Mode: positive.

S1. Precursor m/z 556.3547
100.111 (50) C6H14N+
104.106 (604) C5H14NO+
184.072 (1000) C5H15NO4P+
201.110 (257) C10H17O4+
258.108 (24)
299.112 (36)
311.292 (277) C20H39O2+
312.118 (96) C11H23NO7P+
314.100 (22)
317.194 (23)
354.165 (20)
496.301 (29)
510.316 (52) C24H49NO8P+ loss of C2H6O
538.346 (69) C26H53NO8P+ loss of H2O
556.358 (184) C26H55NO9P+ (precursor)
ID: Tentatively the lipid LPC 18:0;O2 (C26H54NO9P, [M+H]+). Elutes at 23.8 min.

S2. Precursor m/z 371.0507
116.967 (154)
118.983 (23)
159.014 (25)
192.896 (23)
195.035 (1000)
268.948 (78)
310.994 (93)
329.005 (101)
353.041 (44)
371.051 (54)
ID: Likely metal adduct ion. Elutes at 23.9 min.

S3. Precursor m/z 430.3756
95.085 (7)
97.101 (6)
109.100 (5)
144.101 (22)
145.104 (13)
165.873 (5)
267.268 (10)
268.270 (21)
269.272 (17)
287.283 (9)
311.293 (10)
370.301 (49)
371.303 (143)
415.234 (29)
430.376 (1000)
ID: Losses from the precursor: C3H9N to 371.303. Low-mass fragments fit 144.101 C7H14NO2+. Elutes at 24.0 min.

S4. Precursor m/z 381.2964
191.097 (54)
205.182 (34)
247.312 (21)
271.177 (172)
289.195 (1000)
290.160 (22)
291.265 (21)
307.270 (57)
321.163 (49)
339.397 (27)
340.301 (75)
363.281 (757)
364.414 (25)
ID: Ion formula C23H41O4+; adduct and structure open. A better scan would help confirm this. Much of the strong signal is not assigned to this ion. Elutes at 24.1 min.

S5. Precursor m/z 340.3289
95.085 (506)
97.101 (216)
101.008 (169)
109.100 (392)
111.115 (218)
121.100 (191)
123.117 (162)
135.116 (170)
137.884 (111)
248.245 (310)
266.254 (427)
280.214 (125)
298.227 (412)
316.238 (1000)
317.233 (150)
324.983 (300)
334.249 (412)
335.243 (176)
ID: Low-mass fragments fit 135.116 C10H15+, 121.100 C9H13+, 109.100 C8H13+, 97.101 C7H13+, 95.085 C7H11+. Elutes at 24.1 min.

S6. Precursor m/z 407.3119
95.085 (81) C7H11+
109.101 (60) C8H13+
119.085 (76) C9H11+
121.101 (195) C9H13+
133.100 (84) C10H13+
135.116 (122) C10H15+
177.163 (67) C13H21+
189.162 (79) C14H21+
191.178 (79) C14H23+
203.178 (198) C15H23+
205.194 (99) C15H25+
217.194 (162) C16H25+
231.209 (63) C17H27+
297.256 (205) C22H33+
315.266 (1000) C22H35O+ loss of C3H8O3
333.277 (224) C22H37O2+ loss of C3H6O2
389.303 (78) C25H41O3+ loss of H2O
407.313 (934) C25H43O4+ (precursor)
ID: Likely formula C25H42O4 ([M+H]+, ion C25H43O4+). Elutes at 24.3 min.

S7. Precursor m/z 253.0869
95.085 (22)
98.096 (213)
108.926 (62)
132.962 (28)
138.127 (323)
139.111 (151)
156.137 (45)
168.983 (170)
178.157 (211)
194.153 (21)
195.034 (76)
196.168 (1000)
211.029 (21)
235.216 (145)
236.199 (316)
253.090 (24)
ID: Low-mass fragments fit 139.111 C9H15O+. Elutes at 24.3 min.

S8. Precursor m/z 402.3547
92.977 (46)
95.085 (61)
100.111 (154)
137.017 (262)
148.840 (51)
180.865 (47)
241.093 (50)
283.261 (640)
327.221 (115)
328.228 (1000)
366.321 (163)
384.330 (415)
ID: Low-mass fragments fit 100.111 C6H14N+, 95.085 C7H11+. Elutes at 24.4 min.

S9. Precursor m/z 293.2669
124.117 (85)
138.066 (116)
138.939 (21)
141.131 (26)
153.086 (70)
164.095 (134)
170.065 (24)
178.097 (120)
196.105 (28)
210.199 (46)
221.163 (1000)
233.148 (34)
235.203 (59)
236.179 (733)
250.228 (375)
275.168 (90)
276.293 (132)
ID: Ion formula C17H33N4+; adduct and structure open. A better scan would help confirm this. Much of the strong signal is not assigned to this ion. Elutes at 24.5 min.

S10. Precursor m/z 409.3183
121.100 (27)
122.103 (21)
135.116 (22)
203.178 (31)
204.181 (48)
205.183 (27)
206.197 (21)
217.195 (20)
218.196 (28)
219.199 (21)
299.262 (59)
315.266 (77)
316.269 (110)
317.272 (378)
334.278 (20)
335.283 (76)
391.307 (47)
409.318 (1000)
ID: Low-mass fragments fit 135.116 C10H15+, 121.100 C9H13+. Elutes at 24.5 min.

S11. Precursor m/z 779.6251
104.106 (188) C5H14NO+
106.885 (60)
125.000 (51) C2H6O4P+
184.072 (1000) C5H15NO4P+
185.076 (106)
396.159 (50)
418.664 (57)
542.463 (61)
649.447 (89)
ID: Tentatively the lipid PC 34:0 (C42H84NO8P, [M+NH4]+). Elutes at 24.6 min.

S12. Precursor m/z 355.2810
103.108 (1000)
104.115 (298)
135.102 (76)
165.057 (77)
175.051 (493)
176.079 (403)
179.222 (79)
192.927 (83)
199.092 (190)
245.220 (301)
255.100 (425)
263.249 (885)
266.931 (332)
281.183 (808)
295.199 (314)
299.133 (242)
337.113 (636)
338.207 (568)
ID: Ion formula C21H39O4+; adduct and structure open. A better scan would help confirm this. Much of the strong signal is not assigned to this ion. Elutes at 24.8 min.

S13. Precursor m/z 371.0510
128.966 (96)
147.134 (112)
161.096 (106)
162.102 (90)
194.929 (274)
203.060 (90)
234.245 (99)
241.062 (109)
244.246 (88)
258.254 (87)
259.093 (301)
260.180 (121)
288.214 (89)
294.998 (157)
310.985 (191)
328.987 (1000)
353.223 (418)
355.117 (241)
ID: Likely metal adduct ion. A better scan would help confirm this. Elutes at 25.0 min.

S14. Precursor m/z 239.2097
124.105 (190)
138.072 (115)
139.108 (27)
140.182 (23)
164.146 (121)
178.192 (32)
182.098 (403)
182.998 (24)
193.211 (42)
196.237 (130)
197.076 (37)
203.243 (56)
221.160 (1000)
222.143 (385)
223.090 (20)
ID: Ion formula C14H27N2O+; adduct and structure open. A better scan would help confirm this. Much of the strong signal is not assigned to this ion. Elutes at 25.1 min.

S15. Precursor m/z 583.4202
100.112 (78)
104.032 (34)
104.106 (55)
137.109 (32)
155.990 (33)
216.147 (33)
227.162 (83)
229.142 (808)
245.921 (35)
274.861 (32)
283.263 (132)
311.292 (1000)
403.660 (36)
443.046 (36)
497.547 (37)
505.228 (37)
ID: Low-mass fragments fit 104.106 C5H14NO+, 100.112 C6H14N+. Elutes at 25.1 min.

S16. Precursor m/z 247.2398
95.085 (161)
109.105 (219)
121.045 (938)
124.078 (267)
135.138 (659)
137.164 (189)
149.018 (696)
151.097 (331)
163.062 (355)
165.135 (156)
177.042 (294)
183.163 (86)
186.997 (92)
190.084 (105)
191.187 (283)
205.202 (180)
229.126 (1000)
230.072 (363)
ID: Ion formula C18H31+; adduct and structure open. A better scan would help confirm this. Much of the strong signal is not assigned to this ion. Elutes at 25.3 min.

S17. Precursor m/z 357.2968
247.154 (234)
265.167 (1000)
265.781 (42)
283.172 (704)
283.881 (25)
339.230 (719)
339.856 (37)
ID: Ion formula C21H41O4+; adduct and structure open. A better scan would help confirm this. Much of the strong signal is not assigned to this ion. Elutes at 25.3 min.

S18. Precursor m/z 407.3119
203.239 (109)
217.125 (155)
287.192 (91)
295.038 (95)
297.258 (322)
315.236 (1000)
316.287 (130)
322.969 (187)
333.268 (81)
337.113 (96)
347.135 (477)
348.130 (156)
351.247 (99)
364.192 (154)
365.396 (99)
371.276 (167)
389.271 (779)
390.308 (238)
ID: Ion formula C25H43O4+; adduct and structure open. A better scan would help confirm this. Much of the strong signal is not assigned to this ion. Elutes at 25.4 min.

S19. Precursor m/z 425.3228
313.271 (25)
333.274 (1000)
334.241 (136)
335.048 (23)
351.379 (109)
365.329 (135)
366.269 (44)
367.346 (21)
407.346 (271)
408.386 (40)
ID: Ion formula C25H45O5+; adduct and structure open. A better scan would help confirm this. Much of the strong signal is not assigned to this ion. Elutes at 25.5 min.

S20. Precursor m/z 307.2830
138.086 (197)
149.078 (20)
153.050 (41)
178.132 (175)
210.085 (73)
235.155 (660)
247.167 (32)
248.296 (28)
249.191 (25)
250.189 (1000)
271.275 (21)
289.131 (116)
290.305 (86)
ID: Ion formula C18H35N4+; adduct and structure open. A better scan would help confirm this. Much of the strong signal is not assigned to this ion. Elutes at 25.5 min.

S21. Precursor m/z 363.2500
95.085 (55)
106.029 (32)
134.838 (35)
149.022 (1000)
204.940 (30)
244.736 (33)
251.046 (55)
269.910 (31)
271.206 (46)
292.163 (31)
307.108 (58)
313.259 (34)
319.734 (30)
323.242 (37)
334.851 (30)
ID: Tentative formulas, best first: C22H35O4+ 0.25. Low-mass fragments fit 95.085 C7H11+. Elutes at 25.6 min.

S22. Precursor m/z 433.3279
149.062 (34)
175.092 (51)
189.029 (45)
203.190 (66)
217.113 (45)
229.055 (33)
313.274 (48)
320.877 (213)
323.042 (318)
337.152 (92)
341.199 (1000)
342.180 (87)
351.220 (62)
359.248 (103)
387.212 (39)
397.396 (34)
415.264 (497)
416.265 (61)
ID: Ion formula C27H45O4+; adduct and structure open. A better scan would help confirm this. Much of the strong signal is not assigned to this ion. Elutes at 25.7 min.

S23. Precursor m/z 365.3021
95.085 (201) C7H11+
97.101 (80) C7H13+
107.085 (29) C8H11+
109.100 (143) C8H13+
111.116 (34) C8H15+
121.100 (76) C9H13+
123.116 (93) C9H15+
133.100 (29) C10H13+
135.116 (62) C10H15+
137.131 (51) C10H17+
147.116 (34) C11H15+
149.131 (37) C11H17+
151.147 (29) C11H19+
161.131 (29) C12H17+
273.256 (56) C20H33+ loss of C3H8O3
291.266 (240) C20H35O+ loss of C3H6O2
323.241 (37)
365.302 (1000) C23H41O3+ (precursor)
ID: Tentatively the lipid MG 20:2 (C23H42O4, [M+H-H2O]+). Elutes at 25.8 min.

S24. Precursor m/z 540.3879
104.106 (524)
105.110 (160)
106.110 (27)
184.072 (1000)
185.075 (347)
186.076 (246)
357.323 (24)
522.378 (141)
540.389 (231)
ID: Losses from the precursor: H2O to 522.378. Low-mass fragments fit 104.106 C5H14NO+. Elutes at 26.0 min.

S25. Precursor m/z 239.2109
98.096 (38) C6H12N+
116.967 (17)
124.111 (87) C8H14N+
125.095 (42) C8H13O+
138.127 (56) C9H16N+
139.111 (53) C9H15O+
156.137 (12)
164.142 (75) C11H18N+ loss of C3H9NO
165.126 (12)
178.158 (21) C12H20N+ loss of C2H7NO
179.145 (8)
182.153 (370) C11H20NO+ loss of C3H7N
196.038 (8)
196.168 (97) C12H22NO+ loss of C2H5N
197.039 (18)
221.200 (93) C14H25N2+ loss of H2O
222.184 (138) C14H24NO+ loss of NH3
239.210 (1000) C14H27N2O+ (precursor)
ID: Likely formula C14H26N2O ([M+H]+, ion C14H27N2O+). Elutes at 26.2 min.

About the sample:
Organism or sample type: Mus musculus
Sample: method: LC-MS/MS lipidomics, HSS T3 column, Velos Orbitrap, positive mode; strain: C57BL/6J; material: lung
Title: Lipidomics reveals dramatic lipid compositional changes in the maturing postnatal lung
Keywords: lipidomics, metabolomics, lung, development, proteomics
